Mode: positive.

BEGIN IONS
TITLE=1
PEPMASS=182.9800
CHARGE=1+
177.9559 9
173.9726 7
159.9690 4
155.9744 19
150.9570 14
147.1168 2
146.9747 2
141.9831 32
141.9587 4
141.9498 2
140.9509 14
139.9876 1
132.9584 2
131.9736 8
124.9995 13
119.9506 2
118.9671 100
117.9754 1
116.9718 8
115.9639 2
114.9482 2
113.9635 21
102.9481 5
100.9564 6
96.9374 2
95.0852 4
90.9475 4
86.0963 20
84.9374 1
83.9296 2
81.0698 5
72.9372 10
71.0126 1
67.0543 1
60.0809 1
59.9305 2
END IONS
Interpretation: Likely inorganic or metal-containing ion. It comes off at 7.2 min.

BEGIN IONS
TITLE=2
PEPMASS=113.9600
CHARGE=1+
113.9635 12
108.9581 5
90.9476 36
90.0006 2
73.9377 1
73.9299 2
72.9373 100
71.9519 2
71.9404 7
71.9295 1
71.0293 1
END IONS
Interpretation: Likely inorganic or metal-containing ion. It comes off at 7.2 min.

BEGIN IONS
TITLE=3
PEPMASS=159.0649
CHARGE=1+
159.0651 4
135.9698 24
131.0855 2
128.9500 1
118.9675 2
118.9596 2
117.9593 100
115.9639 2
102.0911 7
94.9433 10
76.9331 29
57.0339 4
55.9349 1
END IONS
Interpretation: Likely inorganic or metal-containing ion. It comes off at 7.2 min.

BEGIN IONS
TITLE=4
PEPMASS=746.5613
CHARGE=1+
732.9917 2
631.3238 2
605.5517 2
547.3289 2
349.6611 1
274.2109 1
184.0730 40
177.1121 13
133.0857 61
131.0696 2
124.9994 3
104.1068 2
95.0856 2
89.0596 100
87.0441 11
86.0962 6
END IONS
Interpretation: By mass alone: 133.0857 C6H13O3+, 89.0596 C4H9O2+, 87.0441 C4H7O2+, 86.0962 C5H12N+. Commonly read as 133.0857 (polyethylene glycol unit), 89.0596 (polyethylene glycol unit), though other structures fit. No confident formula. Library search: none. It comes off at 7.3 min.

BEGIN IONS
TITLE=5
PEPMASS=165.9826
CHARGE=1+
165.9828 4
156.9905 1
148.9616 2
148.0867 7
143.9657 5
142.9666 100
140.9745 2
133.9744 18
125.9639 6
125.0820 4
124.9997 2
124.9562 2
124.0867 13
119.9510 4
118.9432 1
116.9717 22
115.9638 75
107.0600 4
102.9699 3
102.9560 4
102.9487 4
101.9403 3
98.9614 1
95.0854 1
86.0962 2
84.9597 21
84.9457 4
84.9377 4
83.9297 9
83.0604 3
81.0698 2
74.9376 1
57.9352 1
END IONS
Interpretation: Likely inorganic or metal-containing ion. It comes off at 7.3 min.

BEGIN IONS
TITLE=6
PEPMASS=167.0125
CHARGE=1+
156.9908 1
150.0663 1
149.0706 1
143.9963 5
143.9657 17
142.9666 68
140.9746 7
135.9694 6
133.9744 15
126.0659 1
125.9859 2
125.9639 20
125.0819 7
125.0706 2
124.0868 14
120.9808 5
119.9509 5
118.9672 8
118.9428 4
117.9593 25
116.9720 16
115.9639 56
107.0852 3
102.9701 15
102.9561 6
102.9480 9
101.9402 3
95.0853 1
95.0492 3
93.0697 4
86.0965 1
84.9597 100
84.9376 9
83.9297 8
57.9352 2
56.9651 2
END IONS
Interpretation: Likely inorganic or metal-containing ion. It comes off at 7.3 min.

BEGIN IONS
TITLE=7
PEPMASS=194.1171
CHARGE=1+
194.1171 100 precursor
163.1113 1
148.9765 4
136.0471 1
135.1161 1
135.0437 65 C8H7O2+ loss of C3H9N
130.9880 1
130.9766 1
130.9664 1
129.9787 1
121.1008 3 C9H13+ loss of C2H3NO2
112.9781 1
112.9667 4
111.9680 5
109.1012 1
107.0489 5 C7H7O+ loss of C4H9NO
95.0849 1
93.0694 1
91.9094 1
81.0699 3 C6H9+
71.9519 1
67.0544 2
59.0735 1
58.0655 19 C3H8N+
END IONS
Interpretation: Tentatively (4-carboxyphenyl)methyl-trimethylazanium, C[N+](C)(C)Cc1ccc(C(=O)O)cc1 (C11H16NO2, [M]+). It comes off at 7.3 min.
Structure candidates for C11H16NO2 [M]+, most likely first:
  (4-carboxyphenyl)methyl-trimethylazanium, C[N+](C)(C)Cc1ccc(C(=O)O)cc1: 56%
  (3-carboxyphenyl)methyl-trimethylazanium, C[N+](C)(C)Cc1cccc(C(=O)O)c1: 6%
  other: 38%

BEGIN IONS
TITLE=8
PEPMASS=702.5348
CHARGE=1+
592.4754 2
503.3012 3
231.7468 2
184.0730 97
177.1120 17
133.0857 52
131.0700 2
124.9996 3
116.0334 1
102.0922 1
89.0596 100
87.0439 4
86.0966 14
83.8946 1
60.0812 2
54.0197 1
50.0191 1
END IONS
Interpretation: By mass alone: 133.0857 C6H13O3+, 89.0596 C4H9O2+, 86.0966 C5H12N+. Commonly read as 133.0857 (polyethylene glycol unit), 89.0596 (polyethylene glycol unit), though other structures fit. No confident formula. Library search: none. It comes off at 7.3 min.

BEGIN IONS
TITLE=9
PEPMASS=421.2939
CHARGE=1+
421.2926 31 precursor
277.2152 37 C18H29O2+
235.1696 4
184.0729 14 C9H12O4+•
183.0412 20
180.1464 4
179.1427 100 C12H19O+
177.1271 3
163.1131 3
161.1326 11 C12H17+
155.0100 20
151.1117 17 C10H15O+
149.1317 6 C11H17+
139.0439 3
135.1160 27 C10H15+
133.1007 5 C10H13+
121.1009 21 C9H13+
119.0853 13 C9H11+
111.0801 3
109.1007 6 C8H13+
107.0852 19 C8H11+
107.0490 4 C7H7O+
105.0697 12 C8H9+
99.0802 32 C6H11O+
98.9838 4
97.1004 3
95.0854 21 C7H11+
93.0698 29 C7H9+
91.0540 5 C7H7+
83.0856 6 C6H11+
81.0700 27 C6H9+
79.0542 17 C6H7+
71.0857 38 C5H11+
71.0492 41 C4H7O+
67.0544 13 C5H7+
57.0702 4
END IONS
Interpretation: Tentative composition C25H41O5+. It comes off at 7.3 min.

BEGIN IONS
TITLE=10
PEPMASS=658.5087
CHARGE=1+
459.2783 8 C20H43O11+
221.1382 2
184.0730 3
177.1119 20 C8H17O4+
133.0856 65 C6H13O3+
131.0698 3
90.0636 1
89.0596 100 C4H9O2+
87.0439 7 C4H7O2+
END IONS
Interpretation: Likely formula C33H68O11 ([M+NH4]+, ion C33H72NO11+). It comes off at 7.3 min.
Structure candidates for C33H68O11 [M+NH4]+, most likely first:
  C13-Alcohol-10-ethoxylate, CCCCCCCCCCCCCOCCOCCOCCOCCOCCOCCOCCOCCOCCOCCO: 23%
  CCCCCCCCCCCC(C)OCCOCCOCCOCCOCCOCCOCCOCCOCCOCCO: 20%
  CC(C)CCCCCCCCCCOCCOCCOCCOCCOCCOCCOCCOCCOCCOCCO: 5%
  other: 52%

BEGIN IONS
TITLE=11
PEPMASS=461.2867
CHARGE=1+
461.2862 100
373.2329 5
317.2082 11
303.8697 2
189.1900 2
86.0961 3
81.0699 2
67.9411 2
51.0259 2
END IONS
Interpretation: By mass alone: 86.0961 C5H12N+, 81.0699 C6H9+. Commonly read as 86.0961 (leucine or isoleucine immonium), though other structures fit. No confident formula. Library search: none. It comes off at 7.3 min.

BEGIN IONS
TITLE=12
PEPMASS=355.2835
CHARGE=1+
355.2826 38 precursor
337.2726 53 C21H37O3+ loss of H2O
263.2360 73 C18H31O+ loss of C3H8O3
245.2264 82 C18H29+
189.1638 8 C14H21+
175.1479 32 C13H19+
163.1481 33 C12H19+
161.1322 24 C12H17+
151.1480 17 C11H19+
149.1322 26 C11H17+
147.1165 37 C11H15+
137.1323 23 C10H17+
135.1166 30 C10H15+
133.1011 29 C10H13+
129.0547 8 C6H9O3+
123.1165 57 C9H15+
121.1008 50 C9H13+
119.0851 22 C9H11+
115.0750 7 C6H11O2+
111.1169 23 C8H15+
109.1011 63 C8H13+
107.0853 31 C8H11+
97.1011 50 C7H13+
95.0855 96 C7H11+
93.0695 35 C7H9+
91.9135 7
91.0542 6 C7H7+
83.0855 56 C6H11+
81.0700 100 C6H9+
79.0544 11 C6H7+
71.0857 18 C5H11+
69.0701 56 C5H9+
67.0546 48 C5H7+
57.0703 26 C4H9+
57.0339 9 C3H5O+
55.0546 38 C4H7+
END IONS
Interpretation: Likely formula C21H38O4 ([M+H]+, ion C21H39O4+). It comes off at 7.3 min.

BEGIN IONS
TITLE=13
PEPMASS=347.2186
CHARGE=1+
347.2188 100 precursor
330.2112 6
329.2078 66 C19H30NaO3+ loss of H2O
305.2056 1
301.2120 1
209.1143 3 C10H18NaO3+
91.9127 1
END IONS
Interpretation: Likely formula C19H32O4 ([M+Na]+, ion C19H32NaO4+). It comes off at 7.3 min.

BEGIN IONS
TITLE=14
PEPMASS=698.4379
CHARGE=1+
639.3627 5 C32H57NaO9P+ loss of C3H9N
515.3704 23
445.8261 3
184.0730 100
148.8738 3
146.9814 33 C2H5NaO4P+
137.8538 3
124.9993 5
109.1011 12 C8H13+
107.9782 3
103.1309 3
97.1013 3
86.9291 3
86.0964 43 C5H12N+
79.0689 3
58.0595 2
57.0703 2
END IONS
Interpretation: Tentative composition C35H66NNaO9P+. It comes off at 7.4 min.

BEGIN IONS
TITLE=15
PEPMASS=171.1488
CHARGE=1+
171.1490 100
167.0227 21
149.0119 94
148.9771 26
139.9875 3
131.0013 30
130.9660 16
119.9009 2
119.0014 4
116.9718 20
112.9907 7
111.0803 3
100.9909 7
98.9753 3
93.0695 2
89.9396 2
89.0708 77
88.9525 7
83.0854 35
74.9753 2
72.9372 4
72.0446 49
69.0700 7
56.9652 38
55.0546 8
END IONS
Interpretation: Tentative composition C9H19N2O+. It comes off at 7.4 min.

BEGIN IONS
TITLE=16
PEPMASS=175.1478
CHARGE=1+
175.1477 100 precursor
169.9508 3
151.9395 19
147.1167 10 C11H15+ loss of C2H4
134.0711 1
133.9298 10
133.1008 17 C10H13+ loss of C3H6
121.1005 1 C9H13+ loss of C4H6
119.0853 15 C9H11+ loss of C4H8
109.9741 1
109.1011 2 C8H13+ loss of C5H6
107.0851 6 C8H11+ loss of C5H8
105.0699 11 C8H9+ loss of C5H10
97.1011 2 C7H13+ loss of C6H6
95.0852 10 C7H11+ loss of C6H8
93.0698 15 C7H9+ loss of C6H10
92.9037 3
91.9144 2
91.0541 7 C7H7+ loss of C6H12
81.0699 11 C6H9+ loss of C7H10
79.0542 3 C6H7+ loss of C7H12
67.0545 2 C5H7+
59.0495 1
55.0547 1 C4H7+
50.9066 1
END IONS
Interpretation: The ion is C13H19+. It comes off at 7.4 min.

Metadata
Organism: Mus musculus
MS platform: Q Exactive
Preparation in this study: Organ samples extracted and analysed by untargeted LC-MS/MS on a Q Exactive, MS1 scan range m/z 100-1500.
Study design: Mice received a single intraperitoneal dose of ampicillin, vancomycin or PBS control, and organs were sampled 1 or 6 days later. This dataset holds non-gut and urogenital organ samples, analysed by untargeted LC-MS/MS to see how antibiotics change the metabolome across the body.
Sex: female
Material: heart
Study: ABX 3D Mouse Plates 22-28
Tags: 3DMouse
